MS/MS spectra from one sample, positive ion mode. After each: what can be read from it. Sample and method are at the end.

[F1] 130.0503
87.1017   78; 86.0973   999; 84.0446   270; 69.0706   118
Best ion formula, uncertain: C5H8NO3+. Some main peaks are unassigned, so the spectrum may be mixed. RT = 0.3 min

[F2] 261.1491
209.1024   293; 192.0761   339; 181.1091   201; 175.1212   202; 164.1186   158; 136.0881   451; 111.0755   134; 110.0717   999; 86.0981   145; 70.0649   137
Low-mass fragments fit 110.0717 C5H8N3+, 70.0649 C4H8N+. Often a marker: 110.0717 (histidine immonium); isomers are possible. RT = 2.4 min

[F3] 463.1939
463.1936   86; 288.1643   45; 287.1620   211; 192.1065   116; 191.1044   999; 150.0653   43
Tentatively abacavir 5'-glucuronide, Nc1nc(NC2CC2)c2ncn(C3C=CC(COC4OC(C(=O)O)C(O)C(O)C4O)C3)c2n1 or a related isomer (C20H26N6O7, [M+H]+). RT = 3.0 min.
Chance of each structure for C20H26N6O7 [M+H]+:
  70% abacavir 5'-glucuronide, Nc1nc(NC2CC2)c2ncn(C3C=CC(COC4OC(C(=O)O)C(O)C(O)C4O)C3)c2n1
  3% O=C(O)C1OC(Nc2nc(NC3CC3)c3ncn(C4C=CC(CO)C4)c3n2)C(O)C(O)C1O
  27% something else

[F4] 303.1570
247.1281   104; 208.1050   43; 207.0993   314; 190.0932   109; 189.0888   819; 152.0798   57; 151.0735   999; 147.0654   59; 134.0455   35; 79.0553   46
C14H19N6O2+; most likely C14H18N6O2 as [M+H]+. No structure assigned. RT = 3.0 min.
Annotated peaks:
  207.0993 C8H11N6O+ (C6H8O lost)
  189.0888 C8H9N6+
  79.0553 C6H7+

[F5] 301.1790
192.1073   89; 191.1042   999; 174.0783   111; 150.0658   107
Low-mass fragments fit 174.0783 C8H8N5+. Formula candidates: C15H21N6O+ (score 0.10, explains 82%). RT = 3.1 min

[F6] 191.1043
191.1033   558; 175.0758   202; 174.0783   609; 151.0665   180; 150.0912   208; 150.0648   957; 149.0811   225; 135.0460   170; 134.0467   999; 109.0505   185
Mass differences fit NH3 to 174.0783. Formula candidates: C8H11N6+ (score 0.74, explains 51%). The first would be C8H10N6 as [M+H]+. If C8H11N6+: main product ions: 174.0783 C8H8N5+, 134.0467 C5H4N5+, 109.0505 C4H5N4+. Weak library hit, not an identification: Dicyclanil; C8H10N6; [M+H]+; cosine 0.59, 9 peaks. RT = 3.1 min

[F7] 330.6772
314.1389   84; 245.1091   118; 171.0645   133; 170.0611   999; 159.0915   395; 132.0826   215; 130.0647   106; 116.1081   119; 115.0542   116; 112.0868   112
Low-mass fragments fit 116.1081 C6H14NO+, 115.0542 C9H7+, 112.0868 C5H10N3+. RT = 3.5 min

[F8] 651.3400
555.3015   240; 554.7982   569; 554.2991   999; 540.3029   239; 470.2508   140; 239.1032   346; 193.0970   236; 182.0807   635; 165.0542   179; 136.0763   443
Low-mass fragments fit 136.0763 C8H10NO+. Often a marker: 136.0763 (tyrosine immonium); isomers are possible. RT = 3.8 min

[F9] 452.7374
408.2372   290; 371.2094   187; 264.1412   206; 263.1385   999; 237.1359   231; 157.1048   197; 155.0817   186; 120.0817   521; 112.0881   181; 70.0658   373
Low-mass fragments fit 120.0817 C8H10N+, 70.0658 C4H8N+. Often a marker: 120.0817 (phenylalanine immonium), 70.0658 (proline immonium); isomers are possible. RT = 4.0 min

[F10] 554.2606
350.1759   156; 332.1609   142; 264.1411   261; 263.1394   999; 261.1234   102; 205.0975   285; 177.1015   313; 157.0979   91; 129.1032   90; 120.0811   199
[M+H]+ of C28H35N5O7; probably NCC(=O)NC(Cc1ccccc1)C(=O)NC(CO)C(=O)N1CCCC1C(=O)NC(Cc1ccccc1)C(=O)O or a near isomer. Class: Polypeptides. RT = 4.1 min.
Chance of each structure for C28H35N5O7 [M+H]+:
  74% NCC(=O)NC(Cc1ccccc1)C(=O)NC(CO)C(=O)N1CCCC1C(=O)NC(Cc1ccccc1)C(=O)O
  26% something else
Annotated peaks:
  350.1759 C22H24NO3+
  332.1609 C17H22N3O4+
  263.1394 C14H19N2O3+
  261.1234 C12H15N5O2+•
  205.0975 C11H13N2O2+
  177.1015 C8H11N5+•
  157.0979 C7H13N2O2+
  129.1032 C6H13N2O+
  120.0811 C8H10N+

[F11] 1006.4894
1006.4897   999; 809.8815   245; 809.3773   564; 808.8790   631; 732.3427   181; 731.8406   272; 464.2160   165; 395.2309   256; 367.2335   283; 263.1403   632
Unknown. RT = 4.5 min

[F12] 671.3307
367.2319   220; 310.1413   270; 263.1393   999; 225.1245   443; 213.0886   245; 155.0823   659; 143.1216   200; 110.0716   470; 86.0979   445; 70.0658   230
Low-mass fragments fit 155.0823 C7H11N2O2+, 110.0716 C5H8N3+, 70.0658 C4H8N+. Often a marker: 110.0716 (histidine immonium), 70.0658 (proline immonium); isomers are possible. RT = 4.5 min

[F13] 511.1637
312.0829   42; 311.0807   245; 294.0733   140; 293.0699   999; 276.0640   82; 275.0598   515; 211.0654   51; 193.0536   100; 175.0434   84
Formula candidates: C23H28N4NaO6S+ (score 0.11, explains 100%). RT = 4.6 min

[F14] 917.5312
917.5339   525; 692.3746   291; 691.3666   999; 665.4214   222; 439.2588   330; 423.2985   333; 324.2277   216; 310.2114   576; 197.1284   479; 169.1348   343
Best ion formula, uncertain: C45H73N8O12+. RT = 4.9 min.
Annotated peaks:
  917.5339 C45H73N8O12+ precursor
  169.1348 C9H17N2O+

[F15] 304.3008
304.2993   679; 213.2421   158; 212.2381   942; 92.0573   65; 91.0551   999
Formula candidates: C21H38N+ (score 0.88, explains 68%). If C21H38N+: main product ions: 212.2381 C14H30N+, 91.0551 C7H7+. RT = 6.9 min

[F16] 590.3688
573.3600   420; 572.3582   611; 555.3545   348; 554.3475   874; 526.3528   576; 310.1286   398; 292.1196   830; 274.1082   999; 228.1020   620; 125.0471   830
Best ion formula, uncertain: C33H52NO8+. RT = 7.4 min.
Annotated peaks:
  526.3528 C29H50O8+•
  310.1286 C15H20NO6+
  292.1196 C15H18NO5+
  274.1082 C15H16NO4+
  228.1020 C14H14NO2+
  125.0471 C6H7NO2+•

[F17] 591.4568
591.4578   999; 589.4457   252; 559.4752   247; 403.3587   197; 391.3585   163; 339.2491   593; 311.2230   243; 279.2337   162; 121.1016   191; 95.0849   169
Low-mass fragments fit 121.1016 C9H13+. RT = 9.4 min

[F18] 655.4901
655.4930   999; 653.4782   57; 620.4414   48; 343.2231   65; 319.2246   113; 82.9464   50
Best ion formula, uncertain: C39H68NaO6+. A better scan would help confirm this. RT = 10.3 min

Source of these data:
Source: Homo sapiens
Acquired on: maXis
Material: blood plasma
Method: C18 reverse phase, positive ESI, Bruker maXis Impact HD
Extract: ethanol-water (9:1)
Clinical group: HIV infection
Project: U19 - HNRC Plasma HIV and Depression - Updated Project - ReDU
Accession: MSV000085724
